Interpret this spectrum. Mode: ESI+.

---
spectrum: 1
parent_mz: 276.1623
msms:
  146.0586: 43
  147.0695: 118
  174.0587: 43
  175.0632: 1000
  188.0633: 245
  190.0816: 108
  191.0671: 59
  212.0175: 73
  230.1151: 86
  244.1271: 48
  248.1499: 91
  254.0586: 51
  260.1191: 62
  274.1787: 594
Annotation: C16H22NO3+; most likely C16H21NO3 as [M+H]+. No structure assigned. This scan alone may not settle the call. tR 506 s.
Candidates, with the chance of each: 2-heptyl-1,3-dihydroxyquinolin-4-one, CCCCCCCc1c(O)c(=O)c2ccccc2n1O as [M+H]+ (0.10) | 1-hydroxy-2-(7-hydroxyheptyl)quinolin-1-ium-4-ol, OCCCCCCCc1cc(O)c2ccccc2[n+]1O as [M+H]+ (0.08) | 3-hydroxy-2-(7-hydroxyheptyl)-1H-quinolin-4-one, OCCCCCCCc1nc2ccccc2c(O)c1O as [M+H]+ (in silico) (0.08) | none of these (0.74)
Annotated peaks: m/z 146.0586 C9H8NO+ | m/z 230.1151 C14H16NO2+ loss of C2H6O

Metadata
Organism: Pseudomonas aeruginosa
Acquired on: microTOF LC
Extract: ethyl acetate/methanol
Genotype: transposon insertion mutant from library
Strain: PA14
Project: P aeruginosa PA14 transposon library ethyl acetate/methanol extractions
Tags: proteomics
